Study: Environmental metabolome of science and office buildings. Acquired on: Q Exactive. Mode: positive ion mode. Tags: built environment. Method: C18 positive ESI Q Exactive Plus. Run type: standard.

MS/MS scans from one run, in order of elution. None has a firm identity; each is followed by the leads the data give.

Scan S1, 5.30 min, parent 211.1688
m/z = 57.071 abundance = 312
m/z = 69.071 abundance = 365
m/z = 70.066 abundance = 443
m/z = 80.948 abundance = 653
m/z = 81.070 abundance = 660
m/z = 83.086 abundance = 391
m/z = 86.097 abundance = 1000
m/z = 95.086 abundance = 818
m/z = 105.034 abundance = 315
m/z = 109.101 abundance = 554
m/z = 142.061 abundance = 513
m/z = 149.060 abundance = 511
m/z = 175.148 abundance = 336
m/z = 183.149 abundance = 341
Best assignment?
Neutral losses: 2 H2O to 175.148. By mass alone: 109.101 C8H13+, 95.086 C7H11+, 83.086 C6H11+, 81.070 C6H9+, 69.071 C5H9+, 57.071 C4H9+.

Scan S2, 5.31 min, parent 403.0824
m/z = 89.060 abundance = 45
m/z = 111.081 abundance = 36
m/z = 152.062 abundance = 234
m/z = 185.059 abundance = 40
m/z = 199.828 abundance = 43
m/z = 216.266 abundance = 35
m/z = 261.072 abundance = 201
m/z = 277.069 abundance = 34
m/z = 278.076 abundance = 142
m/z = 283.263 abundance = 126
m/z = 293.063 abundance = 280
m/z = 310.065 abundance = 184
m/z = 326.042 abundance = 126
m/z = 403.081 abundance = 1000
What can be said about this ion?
[M+H]+ of C24H18O2S2; best candidate, uncertain: 1-(benzenesulfinyl)-4-[4-(benzenesulfinyl)phenyl]benzene, O=S(c1ccccc1)c1ccc(-c2ccc(S(=O)c3ccccc3)cc2)cc1. Likely class: Benzene and substituted derivatives.
Candidates for C24H18O2S2 [M+H]+, with the chance of each: 1-(benzenesulfinyl)-4-[4-(benzenesulfinyl)phenyl]benzene, O=S(c1ccccc1)c1ccc(-c2ccc(S(=O)c3ccccc3)cc2)cc1, p=53%; 1-[4-(benzenesulfonyl)phenyl]-4-phenylsulfanylbenzene, O=S(=O)(c1ccccc1)c1ccc(-c2ccc(Sc3ccccc3)cc2)cc1, p=10%; other, p=37%
Assigned peaks: 152.062 = C12H8+•; 185.059 = C12H9O2+; 277.069 = C18H13OS+; 278.076 = C18H14OS+•; 293.063 = C18H13O2S+; 326.042 = C18H14O2S2+•; 403.081 = C24H19O2S2+ (precursor)

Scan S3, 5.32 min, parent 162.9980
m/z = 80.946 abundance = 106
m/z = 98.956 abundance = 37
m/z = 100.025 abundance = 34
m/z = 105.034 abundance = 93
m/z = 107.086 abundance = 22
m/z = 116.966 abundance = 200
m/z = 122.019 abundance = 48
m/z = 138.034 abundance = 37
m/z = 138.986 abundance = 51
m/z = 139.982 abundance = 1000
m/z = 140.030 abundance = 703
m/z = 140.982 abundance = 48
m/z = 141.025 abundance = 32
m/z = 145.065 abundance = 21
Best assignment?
Likely inorganic or metal-containing ion. This scan alone may not settle the call.

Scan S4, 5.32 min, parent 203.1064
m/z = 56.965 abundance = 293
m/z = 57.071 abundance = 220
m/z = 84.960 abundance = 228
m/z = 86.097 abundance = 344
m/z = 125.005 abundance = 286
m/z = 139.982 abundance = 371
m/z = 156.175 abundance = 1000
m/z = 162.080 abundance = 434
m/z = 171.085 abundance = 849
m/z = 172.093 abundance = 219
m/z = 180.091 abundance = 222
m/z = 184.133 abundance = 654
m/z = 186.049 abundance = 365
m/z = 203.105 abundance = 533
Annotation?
By mass alone: 86.097 C5H12N+, 57.071 C4H9+. Possible markers: 86.097 (leucine or isoleucine immonium).

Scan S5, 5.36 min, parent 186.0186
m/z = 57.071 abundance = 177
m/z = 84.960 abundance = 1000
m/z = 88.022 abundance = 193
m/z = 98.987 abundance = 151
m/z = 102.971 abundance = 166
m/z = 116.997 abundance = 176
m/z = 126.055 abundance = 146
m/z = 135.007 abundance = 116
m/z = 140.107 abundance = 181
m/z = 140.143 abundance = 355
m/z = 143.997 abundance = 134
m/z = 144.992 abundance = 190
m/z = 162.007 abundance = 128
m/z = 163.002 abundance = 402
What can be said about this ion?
Reads as calcium adduct ion (CaC4H8N3O3+).

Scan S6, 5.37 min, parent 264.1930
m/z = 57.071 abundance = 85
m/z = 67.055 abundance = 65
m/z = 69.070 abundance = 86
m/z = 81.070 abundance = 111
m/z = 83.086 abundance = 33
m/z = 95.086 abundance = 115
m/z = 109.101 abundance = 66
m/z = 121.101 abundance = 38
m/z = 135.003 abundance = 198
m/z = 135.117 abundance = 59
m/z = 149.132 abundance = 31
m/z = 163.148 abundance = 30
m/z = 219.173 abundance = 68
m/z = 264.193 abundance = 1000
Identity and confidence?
Best ion formula, uncertain: C14H27NNaO2+.
Assigned peaks: 57.071 = C4H9+; 67.055 = C5H7+; 69.070 = C5H9+; 81.070 = C6H9+; 83.086 = C6H11+; 95.086 = C7H11+; 109.101 = C8H13+; 121.101 = C9H13+; 135.117 = C10H15+; 149.132 = C11H17+; 163.148 = C12H19+; 264.193 = C14H27NNaO2+ (precursor)

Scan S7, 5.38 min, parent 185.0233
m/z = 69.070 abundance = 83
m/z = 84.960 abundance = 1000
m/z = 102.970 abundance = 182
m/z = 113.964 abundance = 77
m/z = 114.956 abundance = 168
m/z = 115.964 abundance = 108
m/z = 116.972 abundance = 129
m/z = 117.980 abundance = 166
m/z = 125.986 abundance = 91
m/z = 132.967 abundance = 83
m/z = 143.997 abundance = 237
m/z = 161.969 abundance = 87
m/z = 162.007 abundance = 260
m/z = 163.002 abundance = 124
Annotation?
Likely inorganic or metal-containing ion. This scan alone may not settle the call.

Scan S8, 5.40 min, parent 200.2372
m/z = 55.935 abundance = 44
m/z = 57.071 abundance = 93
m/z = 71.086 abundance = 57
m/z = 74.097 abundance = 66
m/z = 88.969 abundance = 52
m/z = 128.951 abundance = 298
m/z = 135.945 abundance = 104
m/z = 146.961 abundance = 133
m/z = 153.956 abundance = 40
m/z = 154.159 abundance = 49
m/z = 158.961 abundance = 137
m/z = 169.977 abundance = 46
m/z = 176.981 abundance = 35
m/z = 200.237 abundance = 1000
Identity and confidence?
Best ion formula, uncertain: C13H30N+. This scan alone may not settle the call.

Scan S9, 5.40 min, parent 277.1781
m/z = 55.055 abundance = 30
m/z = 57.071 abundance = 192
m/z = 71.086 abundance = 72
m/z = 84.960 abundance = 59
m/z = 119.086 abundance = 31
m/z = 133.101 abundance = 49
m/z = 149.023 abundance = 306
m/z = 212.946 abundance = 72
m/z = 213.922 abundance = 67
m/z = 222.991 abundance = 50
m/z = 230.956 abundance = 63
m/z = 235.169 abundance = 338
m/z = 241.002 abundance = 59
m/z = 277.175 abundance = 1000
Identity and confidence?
Neutral losses: C2H2O to 235.169. By mass alone: 133.101 C10H13+, 119.086 C9H11+, 71.086 C5H11+, 57.071 C4H9+.

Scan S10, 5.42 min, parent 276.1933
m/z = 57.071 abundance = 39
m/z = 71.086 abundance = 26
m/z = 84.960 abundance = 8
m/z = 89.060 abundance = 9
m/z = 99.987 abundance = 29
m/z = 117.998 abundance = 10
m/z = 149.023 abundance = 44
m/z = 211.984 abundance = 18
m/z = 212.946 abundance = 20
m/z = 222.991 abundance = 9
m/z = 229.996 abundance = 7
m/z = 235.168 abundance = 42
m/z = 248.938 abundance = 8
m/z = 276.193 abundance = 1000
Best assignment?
Ion formula C15H27NNaO2+; adduct and structure open. Another ion of the same compound would help confirm this.

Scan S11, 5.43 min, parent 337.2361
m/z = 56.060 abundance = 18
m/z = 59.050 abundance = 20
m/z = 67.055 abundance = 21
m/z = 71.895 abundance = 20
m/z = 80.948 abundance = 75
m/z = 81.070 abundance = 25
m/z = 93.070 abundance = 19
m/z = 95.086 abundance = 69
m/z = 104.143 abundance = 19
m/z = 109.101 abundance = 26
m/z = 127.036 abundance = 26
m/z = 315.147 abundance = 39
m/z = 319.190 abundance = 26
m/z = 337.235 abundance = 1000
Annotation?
By mass alone: 109.101 C8H13+, 95.086 C7H11+, 93.070 C7H9+, 81.070 C6H9+, 67.055 C5H7+, 59.050 C3H7O+.

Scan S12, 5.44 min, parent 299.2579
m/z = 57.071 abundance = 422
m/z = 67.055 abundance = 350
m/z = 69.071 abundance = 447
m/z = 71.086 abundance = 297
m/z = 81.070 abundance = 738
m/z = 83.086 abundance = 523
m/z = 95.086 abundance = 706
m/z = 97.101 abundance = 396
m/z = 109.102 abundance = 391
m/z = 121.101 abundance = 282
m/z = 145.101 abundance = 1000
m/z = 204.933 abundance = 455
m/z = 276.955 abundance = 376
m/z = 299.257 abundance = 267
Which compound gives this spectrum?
Likely formula C18H34O3 ([M+H]+, ion C18H35O3+).
Assigned peaks: 57.071 = C4H9+; 67.055 = C5H7+; 69.071 = C5H9+; 71.086 = C5H11+; 81.070 = C6H9+; 83.086 = C6H11+; 95.086 = C7H11+; 97.101 = C7H13+; 109.102 = C8H13+; 121.101 = C9H13+; 145.101 = C11H13+; 299.257 = C18H35O3+ (precursor)

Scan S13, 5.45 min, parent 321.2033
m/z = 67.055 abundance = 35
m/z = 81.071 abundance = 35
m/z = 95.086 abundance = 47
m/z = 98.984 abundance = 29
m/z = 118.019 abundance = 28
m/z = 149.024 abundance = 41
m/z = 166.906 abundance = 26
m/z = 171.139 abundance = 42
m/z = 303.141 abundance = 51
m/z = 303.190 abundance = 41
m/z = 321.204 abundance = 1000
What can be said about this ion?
Best ion formula, uncertain: C17H30NaO4+. Another ion of the same compound would help confirm this.
Assigned peaks: 67.055 = C5H7+; 81.071 = C6H9+; 95.086 = C7H11+; 171.139 = C10H19O2+; 321.204 = C17H30NaO4+ (precursor)

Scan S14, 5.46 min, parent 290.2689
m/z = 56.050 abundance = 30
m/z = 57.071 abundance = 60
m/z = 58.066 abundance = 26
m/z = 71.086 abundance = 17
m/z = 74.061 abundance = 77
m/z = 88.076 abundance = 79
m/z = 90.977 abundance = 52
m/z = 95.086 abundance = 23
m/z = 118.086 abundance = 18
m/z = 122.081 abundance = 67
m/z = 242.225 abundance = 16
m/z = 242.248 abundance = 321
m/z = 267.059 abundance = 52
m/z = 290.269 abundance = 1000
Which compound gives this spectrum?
Likely formula C16H35NO3 ([M+H]+, ion C16H36NO3+). Likely class: Organonitrogen compounds.
Candidates for C16H35NO3 [M+H]+, with the chance of each: N,N-bis(2-hydroxyethyl)dodecan-1-amine oxide, CCCCCCCCCCCC[N+]([O-])(CCO)CCO, p=49%; other, p=51%
Assigned peaks: 56.050 = C3H6N+; 57.071 = C4H9+; 58.066 = C3H8N+; 71.086 = C5H11+; 74.061 = C3H8NO+; 88.076 = C4H10NO+; 95.086 = C7H11+; 118.086 = C5H12NO2+; 122.081 = C4H12NO3+; 242.248 = C15H32NO+; 290.269 = C16H36NO3+ (precursor)

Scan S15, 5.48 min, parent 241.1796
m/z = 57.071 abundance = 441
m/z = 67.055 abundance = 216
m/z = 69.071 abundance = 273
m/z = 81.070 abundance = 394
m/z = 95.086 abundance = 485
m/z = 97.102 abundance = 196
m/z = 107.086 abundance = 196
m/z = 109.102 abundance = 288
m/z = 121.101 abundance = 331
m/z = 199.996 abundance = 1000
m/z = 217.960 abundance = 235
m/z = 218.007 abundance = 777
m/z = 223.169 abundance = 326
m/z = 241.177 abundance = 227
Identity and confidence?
Ion formula C14H25O3+; adduct and structure open. This scan alone may not settle the call.
Assigned peaks: 57.071 = C4H9+; 67.055 = C5H7+; 69.071 = C5H9+; 81.070 = C6H9+; 95.086 = C7H11+; 97.102 = C7H13+; 107.086 = C8H11+; 109.102 = C8H13+; 121.101 = C9H13+
